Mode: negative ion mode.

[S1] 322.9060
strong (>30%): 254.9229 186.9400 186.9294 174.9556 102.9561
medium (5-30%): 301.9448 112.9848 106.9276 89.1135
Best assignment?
Reads as inorganic or metal-containing ion. (p = 0.80). It comes off at 6.5 min. CE 25.

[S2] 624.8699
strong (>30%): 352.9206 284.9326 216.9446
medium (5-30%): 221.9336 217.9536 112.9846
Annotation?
Reads as inorganic or metal-containing ion. (p = 0.80). It comes off at 6.5 min. CE 25.

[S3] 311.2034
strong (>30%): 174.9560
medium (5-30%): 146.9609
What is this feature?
Tentative composition C21H27O2-. Much of the strong signal is not assigned to this ion. The spectrum may be mixed. It comes off at 6.6 min. CE 25.

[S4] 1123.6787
strong (>30%): 1123.6740 [precursor] 290.0893 [C11H16NO8-] 87.0082 [C3H3O3-]
medium (5-30%): 841.5929 [C43H85O15-] 363.2837 359.6852 301.9452 191.8472 178.0822 178.0628 115.9749
Best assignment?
Tentative composition C55H99N2O21-. (p = 0.72). It comes off at 6.4 min. CE 25.
Candidates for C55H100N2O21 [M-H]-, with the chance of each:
  GM3 d18:1/14:0, CCCCCCCCCCCCCC=CC(O)C(COC1OC(CO)C(OC2OC(CO)C(O)C(OC3(C(=O)O)CC(O)C(NC(C)=O)C(C(O)C(O)CO)O3)C2O)C(O)C1O)NC(=O)CCCCCCCCCCCCC: 0.18
  GM3 d20:1/12:0, CCCCCCCCCCCCCCCC=CC(O)C(COC1OC(CO)C(OC2OC(CO)C(O)C(OC3(C(=O)O)CC(O)C(NC(C)=O)C(C(O)C(O)CO)O3)C2O)C(O)C1O)NC(=O)CCCCCCCCCCC: 0.11
  other: 0.71

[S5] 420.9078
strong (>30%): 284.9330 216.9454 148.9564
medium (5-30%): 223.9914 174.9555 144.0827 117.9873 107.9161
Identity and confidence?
Reads as inorganic or metal-containing ion. (p = 0.80). It comes off at 6.4 min. CE 25.

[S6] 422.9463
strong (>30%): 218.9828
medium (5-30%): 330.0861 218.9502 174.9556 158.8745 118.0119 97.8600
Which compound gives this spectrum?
Reads as inorganic or metal-containing ion. This scan alone may not settle the call. (p = 0.78). It comes off at 6.5 min. CE 25.

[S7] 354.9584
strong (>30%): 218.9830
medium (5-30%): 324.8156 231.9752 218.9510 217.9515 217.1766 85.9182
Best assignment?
Reads as inorganic or metal-containing ion. (p = 0.65). It comes off at 6.4 min. CE 25.

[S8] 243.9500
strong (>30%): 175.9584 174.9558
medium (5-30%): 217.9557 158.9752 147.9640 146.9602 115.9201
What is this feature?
Reads as inorganic or metal-containing ion. (p = 0.80). It comes off at 6.5 min. CE 25.

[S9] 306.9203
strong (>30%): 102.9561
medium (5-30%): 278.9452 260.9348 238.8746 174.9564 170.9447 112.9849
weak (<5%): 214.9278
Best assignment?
Reads as inorganic or metal-containing ion. (p = 0.80). It comes off at 6.4 min. CE 25.

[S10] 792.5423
strong (>30%): 327.2351 254.2217 253.2185 [C16H29O2-]
medium (5-30%): 732.5269 691.7859 476.5079 471.0535 448.8260 346.2376 328.2383 284.2486 283.2420 281.2493 [C18H33O2-] 255.2339 [C16H31O2-] 215.8626 196.8237 152.9957 [C3H6O5P-]
Best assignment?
A weak lead: PC 32:1;O, C40H78NO9P, [M+HCOO]-. (p = 0.54) The spectrum may be mixed. It comes off at 6.5 min. CE 25.

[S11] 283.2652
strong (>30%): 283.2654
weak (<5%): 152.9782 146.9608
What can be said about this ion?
Composition C18H35O2-; not identified further. This scan alone may not settle the call. It comes off at 6.4 min. CE 25.

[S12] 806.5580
strong (>30%): 746.5414 281.2491 [C18H33O2-]
medium (5-30%): 520.9314 267.2353 257.2135 [C15H29O3-] 225.0583 201.9467
What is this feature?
Likely formula C41H80NO9P ([M+HCOO]-, ion C42H81NO11P-). Likely class: Glycerophospholipids. (p = 0.85). It comes off at 6.4 min. CE 25.

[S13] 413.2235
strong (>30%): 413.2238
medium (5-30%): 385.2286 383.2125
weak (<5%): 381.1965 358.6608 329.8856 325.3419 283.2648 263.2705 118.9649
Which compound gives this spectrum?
Precursor loses CO to 385.2286, CH2O to 383.2125, CH4O to 381.1965. It comes off at 6.4 min. CE 25.

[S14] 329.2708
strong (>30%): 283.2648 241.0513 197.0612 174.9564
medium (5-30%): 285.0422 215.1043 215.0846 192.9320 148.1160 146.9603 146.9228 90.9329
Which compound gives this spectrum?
Composition C19H37O4-; not identified further. Much of the strong signal is not assigned to this ion. It comes off at 6.4 min. CE 25.

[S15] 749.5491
strong (>30%): 689.5269 [C37H74N2O7P- loss of C2H4O2]
medium (5-30%): 279.1339 168.0435 [C4H11NO4P-] 140.8722 133.0253 [C3H5N2O4-] 112.9858
What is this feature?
Tentative composition C39H78N2O9P-. This scan alone may not settle the call. (p = 0.85). It comes off at 6.4 min. CE 25.

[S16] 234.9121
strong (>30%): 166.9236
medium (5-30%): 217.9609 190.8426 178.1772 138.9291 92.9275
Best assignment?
Reads as inorganic or metal-containing ion. (p = 0.80). It comes off at 6.4 min. CE 25.

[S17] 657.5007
strong (>30%): 657.5008 [precursor] 168.0429 [C4H11NO4P-]
medium (5-30%): 78.9581
weak (<5%): 501.8810 430.4396 379.3615 335.4164 330.9634 112.9848
Identity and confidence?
Likely the lipid SM 31:2;O2 (C36H71N2O6P, [M-H]-). (p = 0.77). It comes off at 6.5 min. CE 25.

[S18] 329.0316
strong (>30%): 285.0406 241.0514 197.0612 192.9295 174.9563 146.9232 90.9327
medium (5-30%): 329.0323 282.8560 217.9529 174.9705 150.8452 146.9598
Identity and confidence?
Likely formula C16H10O8 ([M-H]-, ion C16H9O8-). Much of the strong signal is not assigned to this ion. It comes off at 6.5 min. CE 25.

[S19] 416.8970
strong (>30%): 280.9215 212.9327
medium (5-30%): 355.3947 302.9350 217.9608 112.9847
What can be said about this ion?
Reads as inorganic or metal-containing ion. (p = 0.80). It comes off at 6.5 min. CE 25.

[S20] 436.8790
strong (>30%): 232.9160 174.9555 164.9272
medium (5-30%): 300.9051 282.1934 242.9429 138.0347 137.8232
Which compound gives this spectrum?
Reads as inorganic or metal-containing ion. (p = 0.80). It comes off at 6.5 min. CE 25.

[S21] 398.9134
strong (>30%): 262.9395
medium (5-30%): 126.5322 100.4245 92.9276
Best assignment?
Reads as inorganic or metal-containing ion. This scan alone may not settle the call. (p = 0.78). It comes off at 6.4 min. CE 25.

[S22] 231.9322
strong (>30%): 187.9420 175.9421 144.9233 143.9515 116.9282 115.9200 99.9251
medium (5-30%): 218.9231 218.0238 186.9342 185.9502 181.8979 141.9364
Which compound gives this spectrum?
Reads as inorganic or metal-containing ion. (p = 0.80). It comes off at 6.3 min. CE 25.

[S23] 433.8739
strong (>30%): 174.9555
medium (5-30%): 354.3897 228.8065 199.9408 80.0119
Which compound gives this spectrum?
Reads as inorganic or metal-containing ion. (p = 0.65). It comes off at 6.4 min. CE 25.

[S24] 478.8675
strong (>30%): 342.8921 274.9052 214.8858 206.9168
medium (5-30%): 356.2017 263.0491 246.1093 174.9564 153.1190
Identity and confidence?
Reads as inorganic or metal-containing ion. (p = 0.80). It comes off at 6.5 min. CE 25.

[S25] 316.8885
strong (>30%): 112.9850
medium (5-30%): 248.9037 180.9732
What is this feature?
Reads as inorganic or metal-containing ion. (p = 0.80) The spectrum may be mixed. It comes off at 6.5 min. CE 25.

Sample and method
Source: Homo sapiens
Instrument: ABI Sciex 6600 TripleTOF
Study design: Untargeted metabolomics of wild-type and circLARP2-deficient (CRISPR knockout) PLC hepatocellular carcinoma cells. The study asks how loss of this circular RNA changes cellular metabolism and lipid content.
Genotype: wild type
Strain: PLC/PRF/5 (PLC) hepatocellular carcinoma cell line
Material: Cultured cells
Run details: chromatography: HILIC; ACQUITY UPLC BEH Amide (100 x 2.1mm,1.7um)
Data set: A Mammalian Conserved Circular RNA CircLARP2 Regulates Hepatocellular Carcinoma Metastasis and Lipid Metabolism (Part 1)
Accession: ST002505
